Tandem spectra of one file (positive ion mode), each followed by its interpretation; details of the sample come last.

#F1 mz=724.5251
pk 121.1027 1; pk 135.1170 1; pk 288.2674 1; pk 290.2860 1; pk 306.2809 1
pk 308.2967 1; pk 335.2590 4 = C21H35O3+; pk 337.2746 35 = C21H37O3+; pk 339.2905 36 = C21H39O3+; pk 386.2457 17 = C20H37NO4P+
pk 388.2618 17 = C20H39NO4P+; pk 390.2778 2; pk 460.2830 3 = C23H43NO6P+; pk 462.2992 3 = C23H45NO6P+; pk 583.5079 27 = C39H67O3+
pk 706.5151 2 = C41H73NO6P+ (H2O lost); pk 722.2079 1; pk 724.5266 100 = C41H75NO7P+ (precursor)
Call: Tentatively the lipid PE O-36:5 (C41H74NO7P, [M+H]+). tR 6.5 min.

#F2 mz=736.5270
pk 184.0732 3 = C5H15NO4P+; pk 185.0780 1; pk 186.0765 1; pk 265.2520 1; pk 300.2671 1
pk 308.2964 1; pk 338.2114 1; pk 339.2901 40 = C21H39O3+; pk 361.2701 2; pk 376.2637 1
pk 398.2469 19; pk 462.2980 3 = C23H45NO6P+; pk 472.2904 1; pk 595.5089 15 = C40H67O3+; pk 607.5575 1
pk 718.5059 1; pk 734.1553 1; pk 736.5280 100 = C42H75NO7P+ (precursor)
Call: Best ion formula, uncertain: C42H75NO7P+. tR 6.6 min.

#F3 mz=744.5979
pk 236.2369 2; pk 252.2689 4; pk 264.2686 23 = C18H34N+; pk 282.2791 3; pk 300.2895 2
pk 534.5219 7; pk 546.5230 39 = C36H68NO2+; pk 548.5394 5 = C36H70NO2+; pk 564.5328 43 = C36H70NO3+; pk 582.5432 4
pk 601.5200 1; pk 602.5219 2; pk 603.5223 13 = C35H71O7+; pk 726.5848 100; pk 744.5925 38 = C42H82NO9+ (precursor)
Call: Best ion formula, uncertain: C42H82NO9+. Class: Sphingolipids. tR 6.7 min.

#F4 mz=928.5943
pk 184.0730 12 = C7H15KNO2+; pk 616.6000 2; pk 632.6304 1; pk 634.6273 3; pk 650.6483 3
pk 651.6479 2; pk 652.6526 5; pk 734.5671 100; pk 760.5820 2; pk 796.6644 9 = C47H90NO8+
pk 812.6850 1; pk 814.6923 10; pk 894.6470 12; pk 928.5935 25 = C48H91KNO11S+ (precursor)
Call: Likely the lipid SHexCer 42:2;O2 (C48H91NO11S, [M+K]+). Another ion of the same compound would help confirm this. tR 6.8 min.

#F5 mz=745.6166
pk 184.0735 7 = C5H15NO4P+; pk 265.2531 3; pk 266.2567 2; pk 308.2953 2; pk 309.2990 2
pk 339.2896 2; pk 340.2931 2; pk 602.6012 2; pk 603.5331 22; pk 604.5345 100
pk 606.1470 2; pk 743.1628 2
Call: Tentatively the lipid PE-Cer 40:1;O2 (C42H85N2O6P, [M+H]+). tR 7.0 min.

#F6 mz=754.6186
pk 250.2532 2; pk 262.2535 31 = C18H32N+; pk 264.2685 2; pk 280.2631 3; pk 544.5434 2
pk 556.5443 14 = C38H70NO+; pk 558.5618 3; pk 574.5550 47 = C38H72NO2+; pk 592.5660 7 = C38H74NO3+; pk 604.5344 1
pk 613.5406 1; pk 736.6079 100 = C44H82NO7+ (H2O lost); pk 754.6176 39 = C44H84NO8+ (precursor)
Call: Tentatively the lipid HexCer 38:2;O2 (C44H83NO8, [M+H]+). tR 7.0 min.

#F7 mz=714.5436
pk 135.1172 1; pk 265.2528 2; pk 278.2847 2; pk 291.2676 2; pk 292.2999 1
pk 308.2963 1; pk 325.2742 31 = C20H37O3+; pk 337.2733 1; pk 339.2900 78 = C21H39O3+; pk 376.2614 37 = C19H39NO4P+
pk 390.2765 16 = C20H41NO4P+; pk 448.2826 2; pk 450.2978 1; pk 462.2982 6 = C23H45NO6P+; pk 573.5236 35 = C38H69O3+
pk 696.5323 4 = C40H75NO6P+ (H2O lost); pk 712.2576 1; pk 714.5402 100 = C40H77NO7P+ (precursor)
Call: Best ion formula, uncertain: C40H77NO7P+. tR 7.0 min.

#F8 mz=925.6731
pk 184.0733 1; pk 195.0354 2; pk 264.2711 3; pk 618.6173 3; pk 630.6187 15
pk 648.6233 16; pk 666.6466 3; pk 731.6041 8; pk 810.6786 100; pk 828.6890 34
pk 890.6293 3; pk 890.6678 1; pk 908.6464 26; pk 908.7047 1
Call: The ion is C48H97N2O12S+. tR 7.2 min.

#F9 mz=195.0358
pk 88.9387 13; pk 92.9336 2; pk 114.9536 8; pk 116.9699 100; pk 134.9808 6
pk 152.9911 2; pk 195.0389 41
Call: Reads as inorganic or metal-containing ion. tR 7.2 min.

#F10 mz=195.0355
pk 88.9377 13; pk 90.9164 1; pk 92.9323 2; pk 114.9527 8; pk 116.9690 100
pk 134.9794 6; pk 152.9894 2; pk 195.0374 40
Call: Reads as inorganic or metal-containing ion. tR 7.7 min.

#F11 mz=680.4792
pk 383.1401 2; pk 439.2032 5 = C26H32O4P+; pk 495.2633 21; pk 551.3267 23 = C34H48O4P+; pk 607.3905 34 = C38H56O4P+ (C4H11N lost)
pk 663.4519 100 = C42H64O4P+ (NH3 lost); pk 680.4777 9 = C42H67NO4P+ (precursor)
Call: [M+NH4]+ of C42H63O4P, probably Tris(2,4-di-tert-butylphenyl)phosphate, CC(C)(C)c1ccc(OP(=O)(Oc2ccc(C(C)(C)C)cc2C(C)(C)C)Oc2ccc(C(C)(C)C)cc2C(C)(C)C)c(C(C)(C)C)c1. Class: Organic phosphoric acids and derivatives. tR 7.7 min.
Ranked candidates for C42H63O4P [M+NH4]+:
73% Tris(2,4-di-tert-butylphenyl)phosphate, CC(C)(C)c1ccc(OP(=O)(Oc2ccc(C(C)(C)C)cc2C(C)(C)C)Oc2ccc(C(C)(C)C)cc2C(C)(C)C)c(C(C)(C)C)c1
4% tris(3,5-ditert-butylphenyl) phosphate, CC(C)(C)c1cc(OP(=O)(Oc2cc(C(C)(C)C)cc(C(C)(C)C)c2)Oc2cc(C(C)(C)C)cc(C(C)(C)C)c2)cc(C(C)(C)C)c1
23% none of these

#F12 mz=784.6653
pk 252.2706 5 = C17H34N+; pk 264.2701 25 = C18H34N+; pk 282.2811 7 = C18H36NO+; pk 340.3581 3; pk 444.3335 1
pk 574.5916 6 = C39H76NO+; pk 586.5905 33 = C40H76NO+; pk 588.6057 7 = C40H78NO+; pk 604.5992 77 = C44H76+•; pk 622.6121 14 = C40H80NO3+
pk 764.2039 2; pk 766.6505 100; pk 784.6613 23 = C46H90NO8+ (precursor)
Call: The ion is C46H90NO8+. Class: Sphingolipids. tR 7.9 min.

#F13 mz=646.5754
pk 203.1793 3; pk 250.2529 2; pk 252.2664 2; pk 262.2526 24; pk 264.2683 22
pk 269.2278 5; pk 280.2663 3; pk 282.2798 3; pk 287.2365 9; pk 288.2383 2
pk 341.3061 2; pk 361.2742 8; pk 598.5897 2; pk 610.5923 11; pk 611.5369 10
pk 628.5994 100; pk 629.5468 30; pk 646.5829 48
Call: The ion is C41H76NO4+. tR 8.2 min.

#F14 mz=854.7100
pk 184.0733 2; pk 252.2692 1; pk 264.2687 8 = C18H34N+; pk 282.2784 1; pk 290.2838 3
pk 292.3007 3; pk 618.6140 1; pk 630.6176 3; pk 644.6328 6 = C43H82NO2+; pk 648.6276 2
pk 656.6317 35; pk 658.6482 5 = C44H84NO2+; pk 674.6439 38 = C44H84NO3+; pk 692.6550 5 = C44H86NO4+; pk 834.0140 1
pk 836.6958 100 = C50H94NO8+ (H2O lost)
Call: Tentatively the lipid HexCer 44:2;O3 (C50H95NO9, [M+H]+). tR 8.3 min.

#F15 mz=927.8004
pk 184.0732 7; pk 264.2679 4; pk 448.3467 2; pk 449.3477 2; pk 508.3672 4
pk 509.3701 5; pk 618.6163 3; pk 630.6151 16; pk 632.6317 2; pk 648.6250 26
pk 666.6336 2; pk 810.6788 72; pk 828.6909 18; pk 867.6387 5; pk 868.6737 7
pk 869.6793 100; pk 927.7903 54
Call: Best ion formula, uncertain: C54H107N2O9+. tR 8.3 min.

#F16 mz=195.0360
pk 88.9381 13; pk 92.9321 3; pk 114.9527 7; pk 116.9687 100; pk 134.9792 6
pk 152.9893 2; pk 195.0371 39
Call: Reads as inorganic or metal-containing ion. tR 8.4 min.

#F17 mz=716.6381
pk 267.2673 3; pk 339.2911 1; pk 341.3053 25 = C21H41O3+; pk 397.3295 3; pk 415.3430 7 = C24H47O5+
pk 607.5685 6 = C39H75O4+; pk 681.6014 100 = C42H81O6+ (H2O + NH3 lost); pk 699.6102 8; pk 716.6344 25 = C42H86NO7+ (precursor)
Call: Tentatively CCCCCCCCCCCCCCCCCC(=O)OCC(O)COCC(CO)OC(=O)CCCCCCCCCCCCCCCCC or a related isomer (C42H82O7, [M+NH4]+). Class: Glycerolipids. tR 8.4 min.
Ranked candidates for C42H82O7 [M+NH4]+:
12% CCCCCCCCCCCCCCCCCC(=O)OCC(O)COCC(O)COC(=O)CCCCCCCCCCCCCCCCC
7% CCCCCCCCCCCCCCCCCC(=O)OCC(COCC(O)CO)OC(=O)CCCCCCCCCCCCCCCCC
6% CCCCCCCCCCCCCCCCCC(=O)OC(CO)COCC(CO)OC(=O)CCCCCCCCCCCCCCCCC
4% CCCCCCCCCCCCCCCCCC(=O)OCC(O)COCC(CO)OC(=O)CCCCCCCCCCCCCCCCC
3% CCCCCCCCCCCCCCCCCC(=O)OCC(COC(=O)CCCCCCCCCCCCCCCCC)OCC(O)CO (in silico)
68% none of these

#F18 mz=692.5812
pk 316.2705 3; pk 341.3048 6 = C21H41O3+; pk 342.3091 11; pk 343.3096 6; pk 389.3033 3
pk 390.3064 9; pk 391.3105 6 = C24H41NO3+•; pk 393.2991 14 = C24H41O4+; pk 395.3135 17; pk 419.3179 3 = C26H43O4+
pk 421.3286 10; pk 573.4836 14; pk 577.5175 9 = C37H69O4+; pk 587.5067 3 = C38H67O4+; pk 601.5146 11
pk 657.5671 13 = C42H75NO4+•; pk 675.5799 28 = C42H77NO5+•; pk 692.5885 100 = C42H78NO6+ (precursor)
Call: Best ion formula, uncertain: C42H78NO6+. This scan alone may not settle the call. tR 8.5 min.

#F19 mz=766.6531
pk 109.1025 1; pk 155.1081 1; pk 264.2698 1; pk 265.2540 1; pk 465.3552 1
pk 467.3725 36 = C28H51O5+; pk 493.3875 47 = C30H53O5+; pk 495.4061 1; pk 577.5173 34 = C37H69O4+; pk 619.5303 1
pk 625.5257 1; pk 749.5071 1; pk 749.6245 1; pk 764.2128 1; pk 766.6528 100 = C46H88NO7+ (precursor)
Call: Best ion formula, uncertain: C46H88NO7+. tR 8.5 min.

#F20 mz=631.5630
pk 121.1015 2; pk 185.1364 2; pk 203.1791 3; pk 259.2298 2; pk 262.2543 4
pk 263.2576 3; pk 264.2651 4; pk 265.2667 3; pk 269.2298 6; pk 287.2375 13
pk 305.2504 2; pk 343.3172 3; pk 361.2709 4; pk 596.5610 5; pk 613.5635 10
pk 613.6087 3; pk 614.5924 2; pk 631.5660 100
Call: Best ion formula, uncertain: C41H75O4+. tR 8.6 min.

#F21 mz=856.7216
pk 184.0736 12 = C9H12O4+•; pk 264.2686 6 = C18H34N+; pk 280.3003 2; pk 292.3001 11 = C20H38N+; pk 310.3097 1
pk 384.3834 1; pk 646.6473 8 = C43H84NO2+; pk 658.6479 42 = C44H84NO2+; pk 660.6647 6 = C44H86NO2+; pk 676.6570 51 = C48H84O+•
pk 694.6693 6 = C44H88NO4+; pk 715.6504 2; pk 836.0232 1; pk 838.7079 100; pk 844.6732 3
pk 845.6775 5; pk 846.6781 3
Call: The ion is C50H98NO9+. tR 8.7 min.

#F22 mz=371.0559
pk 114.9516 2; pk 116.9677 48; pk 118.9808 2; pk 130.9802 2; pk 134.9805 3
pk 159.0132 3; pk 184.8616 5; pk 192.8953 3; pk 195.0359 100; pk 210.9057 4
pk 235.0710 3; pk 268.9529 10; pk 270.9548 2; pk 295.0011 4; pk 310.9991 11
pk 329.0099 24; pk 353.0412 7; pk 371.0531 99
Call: Reads as metal adduct ion. This scan alone may not settle the call. tR 8.9 min.

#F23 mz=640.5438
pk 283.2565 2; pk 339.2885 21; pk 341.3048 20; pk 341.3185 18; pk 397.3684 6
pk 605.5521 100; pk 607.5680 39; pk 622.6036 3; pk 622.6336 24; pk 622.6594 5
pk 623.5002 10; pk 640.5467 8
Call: Reads as inorganic or metal-containing ion. tR 8.9 min.

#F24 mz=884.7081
pk 184.0737 13 = C5H15NO4P+; pk 320.3322 1 = C22H42N+; pk 674.6799 1 = C45H88NO2+; pk 686.6782 3; pk 704.6886 4
pk 866.7410 11; pk 881.8662 1; pk 884.7065 100 = C51H99NO8P+ (precursor)
Call: Best ion formula, uncertain: C51H99NO8P+. tR 9.1 min.

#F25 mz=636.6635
pk 268.3000 23 = C18H38N+; pk 286.3111 4 = C18H40NO+; pk 368.3878 10 = C24H50NO+; pk 601.5168 1; pk 618.6535 31 = C42H84NO+ (H2O lost)
pk 636.6643 100 = C42H86NO2+ (precursor)
Call: Tentatively N-[(2S,3R)-3-hydroxyoctadecan-2-yl]tetracosanamide, CCCCCCCCCCCCCCCCCCCCCCCC(=O)NC(C)C(O)CCCCCCCCCCCCCCC or a related isomer (C42H85NO2, [M+H]+). tR 9.4 min.
Ranked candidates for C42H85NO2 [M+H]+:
53% N-[(2S,3R)-3-hydroxyoctadecan-2-yl]tetracosanamide, CCCCCCCCCCCCCCCCCCCCCCCC(=O)NC(C)C(O)CCCCCCCCCCCCCCC
5% N-(1-hydroxyoctadecan-2-yl)tetracosanamide, CCCCCCCCCCCCCCCCCCCCCCCC(=O)NC(CO)CCCCCCCCCCCCCCCC
42% none of these

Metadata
Source: Mus musculus
Treatment: high-fat diet (54% kcal lard)
Method: QTOF positive mode
Genotype: db/+ heterozygote
Material: sciatic nerve
Strain: BL6 (C57BL/6J)
Time: 36 weeks of age
Data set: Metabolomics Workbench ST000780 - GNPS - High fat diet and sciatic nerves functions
